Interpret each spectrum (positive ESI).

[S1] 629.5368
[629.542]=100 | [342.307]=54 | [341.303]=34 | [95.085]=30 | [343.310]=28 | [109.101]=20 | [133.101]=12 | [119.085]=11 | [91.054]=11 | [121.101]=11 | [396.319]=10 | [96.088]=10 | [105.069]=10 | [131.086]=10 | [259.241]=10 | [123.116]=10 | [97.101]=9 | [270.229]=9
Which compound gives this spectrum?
Best ion formula, uncertain: C41H71O4+. What was isolated is the M+2 isotope of that ion. Estimated probability 0.51. Retention time: 3007 s.

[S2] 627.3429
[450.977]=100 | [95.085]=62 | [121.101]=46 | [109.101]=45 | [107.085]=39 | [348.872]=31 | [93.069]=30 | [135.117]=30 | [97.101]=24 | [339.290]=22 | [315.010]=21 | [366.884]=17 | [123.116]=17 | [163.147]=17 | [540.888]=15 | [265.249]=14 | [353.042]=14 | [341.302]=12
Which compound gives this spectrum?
Small ions: 163.147 C12H19+, 135.117 C10H15+, 123.116 C9H15+, 121.101 C9H13+, 109.101 C8H13+, 107.085 C8H11+, 97.101 C7H13+, 95.085 C7H11+, 93.069 C7H9+. Retention time: 2908 s.

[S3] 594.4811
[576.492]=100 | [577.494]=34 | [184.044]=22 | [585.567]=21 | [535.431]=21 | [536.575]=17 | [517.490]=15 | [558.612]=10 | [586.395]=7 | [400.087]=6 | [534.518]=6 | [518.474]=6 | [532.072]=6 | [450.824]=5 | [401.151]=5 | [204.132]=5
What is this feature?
Ion formula C32H69NO6P+; adduct and structure open. This scan alone may not settle the call. Retention time: 2953 s.

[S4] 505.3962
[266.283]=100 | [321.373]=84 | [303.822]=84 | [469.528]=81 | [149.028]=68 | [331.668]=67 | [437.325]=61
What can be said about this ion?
Reads as siloxane background ion. This scan alone may not settle the call. Estimated probability 0.93. Retention time: 2942 s.

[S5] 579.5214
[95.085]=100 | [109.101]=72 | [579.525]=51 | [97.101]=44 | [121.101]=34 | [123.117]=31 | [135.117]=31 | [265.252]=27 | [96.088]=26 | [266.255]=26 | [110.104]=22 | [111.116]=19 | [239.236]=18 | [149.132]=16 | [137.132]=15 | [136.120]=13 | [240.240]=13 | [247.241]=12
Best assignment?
Small ions: 149.132 C11H17+, 137.132 C10H17+, 135.117 C10H15+, 123.117 C9H15+, 121.101 C9H13+, 111.116 C8H15+, 109.101 C8H13+, 97.101 C7H13+, 95.085 C7H11+. Retention time: 2931 s.

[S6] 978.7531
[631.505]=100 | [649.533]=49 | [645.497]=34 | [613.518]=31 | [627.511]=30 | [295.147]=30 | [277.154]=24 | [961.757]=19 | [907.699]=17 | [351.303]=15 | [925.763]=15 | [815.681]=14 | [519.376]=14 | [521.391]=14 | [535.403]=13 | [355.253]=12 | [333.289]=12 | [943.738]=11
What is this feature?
Best ion formula, uncertain: C57H104NO11+. This scan alone may not settle the call. Retention time: 2954 s.

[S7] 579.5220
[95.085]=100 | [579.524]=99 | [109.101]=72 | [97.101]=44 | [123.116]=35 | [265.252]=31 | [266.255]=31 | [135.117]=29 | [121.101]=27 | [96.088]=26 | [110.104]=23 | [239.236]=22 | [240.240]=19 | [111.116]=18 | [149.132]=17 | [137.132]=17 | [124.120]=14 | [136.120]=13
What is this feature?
Small ions: 149.132 C11H17+, 137.132 C10H17+, 135.117 C10H15+, 123.116 C9H15+, 121.101 C9H13+, 111.116 C8H15+, 109.101 C8H13+, 97.101 C7H13+, 95.085 C7H11+. Retention time: 2997 s.

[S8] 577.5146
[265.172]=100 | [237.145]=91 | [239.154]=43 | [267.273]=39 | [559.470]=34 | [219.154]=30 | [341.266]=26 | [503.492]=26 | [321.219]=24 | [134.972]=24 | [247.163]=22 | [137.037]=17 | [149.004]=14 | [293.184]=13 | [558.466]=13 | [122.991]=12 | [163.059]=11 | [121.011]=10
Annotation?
Ion formula C37H69O4+; adduct and structure open. This scan alone may not settle the call. Retention time: 2976 s.

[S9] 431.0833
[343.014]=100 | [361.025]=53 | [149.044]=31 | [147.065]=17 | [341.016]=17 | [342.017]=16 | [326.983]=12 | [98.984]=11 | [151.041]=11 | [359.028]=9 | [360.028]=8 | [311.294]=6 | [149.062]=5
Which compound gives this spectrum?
Reads as metal adduct ion. Estimated probability 0.54. Retention time: 3046 s.

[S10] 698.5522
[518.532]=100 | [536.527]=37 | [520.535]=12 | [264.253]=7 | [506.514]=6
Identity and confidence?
Ion formula C40H76NO8+; adduct and structure open. This scan alone may not settle the call. Retention time: 3064 s.

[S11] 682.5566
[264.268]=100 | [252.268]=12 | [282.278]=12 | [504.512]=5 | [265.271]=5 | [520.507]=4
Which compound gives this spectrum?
Likely the lipid HexCer 34:1;O2 (C40H77NO8, [M+H-H2O]+). Estimated probability 0.81. Retention time: 3142 s.
Fragment ions: 520.507 C34H66NO2+; 504.512 C34H66NO+; 282.278 C18H36NO+; 264.268 C18H34N+; 252.268 C17H34N+

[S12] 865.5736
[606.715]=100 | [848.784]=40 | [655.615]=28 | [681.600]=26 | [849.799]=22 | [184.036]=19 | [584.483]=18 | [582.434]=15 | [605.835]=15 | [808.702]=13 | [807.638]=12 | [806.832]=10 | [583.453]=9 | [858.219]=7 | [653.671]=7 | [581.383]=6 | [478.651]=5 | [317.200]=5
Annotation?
Best ion formula, uncertain: C45H86O13P+. Another ion of the same compound would help confirm this. Some main peaks are unassigned, so the spectrum may be mixed. Retention time: 3167 s.

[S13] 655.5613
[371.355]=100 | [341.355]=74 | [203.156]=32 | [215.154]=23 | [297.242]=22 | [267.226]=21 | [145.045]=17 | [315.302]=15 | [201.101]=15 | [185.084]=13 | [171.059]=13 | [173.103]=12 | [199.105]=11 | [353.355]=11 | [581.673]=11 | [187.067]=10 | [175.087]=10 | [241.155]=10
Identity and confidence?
Ion formula C43H75O4+; adduct and structure open. This scan alone may not settle the call. Retention time: 3161 s.

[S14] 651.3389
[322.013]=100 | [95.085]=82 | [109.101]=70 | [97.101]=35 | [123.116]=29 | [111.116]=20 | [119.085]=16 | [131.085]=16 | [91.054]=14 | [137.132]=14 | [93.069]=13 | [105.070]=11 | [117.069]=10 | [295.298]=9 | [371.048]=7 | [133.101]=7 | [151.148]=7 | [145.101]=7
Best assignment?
Small ions: 151.148 C11H19+, 145.101 C11H13+, 137.132 C10H17+, 133.101 C10H13+, 131.085 C10H11+, 123.116 C9H15+, 119.085 C9H11+, 117.069 C9H9+, 111.116 C8H15+, 109.101 C8H13+, 105.070 C8H9+, 97.101 C7H13+, 95.085 C7H11+, 93.069 C7H9+, 91.054 C7H7+. Candidate ion formulas, none certain: C40H47N2O6+ 0.13. Retention time: 3105 s.

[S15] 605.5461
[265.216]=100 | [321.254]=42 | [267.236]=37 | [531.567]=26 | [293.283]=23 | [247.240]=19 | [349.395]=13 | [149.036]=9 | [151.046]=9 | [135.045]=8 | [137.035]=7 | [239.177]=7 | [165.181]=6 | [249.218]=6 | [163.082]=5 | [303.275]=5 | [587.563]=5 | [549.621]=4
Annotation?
Best ion formula, uncertain: C39H73O4+. Retention time: 3155 s.

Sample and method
Sample origin: Homo sapiens
Acquired on: LTQ Orbitrap Velos
Treatment: MERS-CoV delta16 mutant infection
Time: 3 hours
Material: Calu-3 2B4 cells
Method: lipidomics, positive mode
Data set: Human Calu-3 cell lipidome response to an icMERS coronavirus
